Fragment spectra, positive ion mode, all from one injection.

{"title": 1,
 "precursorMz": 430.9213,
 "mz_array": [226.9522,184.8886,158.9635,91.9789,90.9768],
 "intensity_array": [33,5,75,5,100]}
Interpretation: Reads as inorganic or metal-containing ion. Estimated probability 0.80. Observed at 12.1 min.

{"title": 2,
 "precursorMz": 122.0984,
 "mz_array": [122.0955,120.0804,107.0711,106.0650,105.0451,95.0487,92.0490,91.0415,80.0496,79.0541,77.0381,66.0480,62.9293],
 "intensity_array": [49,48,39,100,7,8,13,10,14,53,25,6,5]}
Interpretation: C8H12N+; most likely C8H11N as [M+H]+. No structure assigned. Estimated probability 0.88. Observed at 12.1 min.
Ranked candidates for C8H11N [M+H]+: 25% 2,4,6-Trimethylpyridine, Cc1cc(C)nc(C)c1; 7% 2,4-Dimethylaniline, Cc1ccc(N)c(C)c1; 4% N,N-Dimethylaniline, CN(C)c1ccccc1; 64% other
Assigned peaks: 77.0381 = C6H5+ (C2H7N lost); 79.0541 = C6H7+ (C2H5N lost); 80.0496 = C5H6N+ (C3H6 lost); 92.0490 = C6H6N+ (C2H6 lost); 106.0650 = C7H8N+ (CH4 lost); 122.0955 = C8H12N+ (precursor)

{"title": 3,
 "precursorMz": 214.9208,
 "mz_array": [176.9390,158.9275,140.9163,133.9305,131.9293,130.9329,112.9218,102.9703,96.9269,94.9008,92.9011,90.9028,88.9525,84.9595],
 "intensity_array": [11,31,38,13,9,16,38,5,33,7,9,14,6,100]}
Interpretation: Reads as inorganic or metal-containing ion. Estimated probability 0.80. Observed at 12.2 min.

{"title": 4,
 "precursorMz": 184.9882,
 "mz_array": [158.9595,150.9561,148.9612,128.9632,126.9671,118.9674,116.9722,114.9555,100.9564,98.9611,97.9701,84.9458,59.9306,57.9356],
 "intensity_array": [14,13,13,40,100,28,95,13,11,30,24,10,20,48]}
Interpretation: Reads as inorganic or metal-containing ion. Estimated probability 0.80. Observed at 12.2 min.

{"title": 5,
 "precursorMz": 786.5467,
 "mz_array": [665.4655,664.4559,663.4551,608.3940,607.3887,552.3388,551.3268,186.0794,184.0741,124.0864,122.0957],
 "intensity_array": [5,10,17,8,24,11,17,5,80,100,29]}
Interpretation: Best ion formula, uncertain: C46H77NO7P+. Another ion of the same compound would help confirm this. Estimated probability 0.52. Observed at 11.3 min.
Assigned peaks: 122.0957 = C8H12N+; 552.3388 = C30H51NO6P+; 665.4655 = C42H66O4P+

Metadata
Organism: Homo sapiens
Instrument: maXis
Preparation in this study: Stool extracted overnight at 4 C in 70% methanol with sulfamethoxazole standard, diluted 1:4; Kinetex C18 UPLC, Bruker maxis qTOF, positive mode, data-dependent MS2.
Sample metadata: material: blood serum; clinical group: inflammatory bowel disease
Dataset: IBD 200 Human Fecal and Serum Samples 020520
Tags: human, fecal, IBD
Accession: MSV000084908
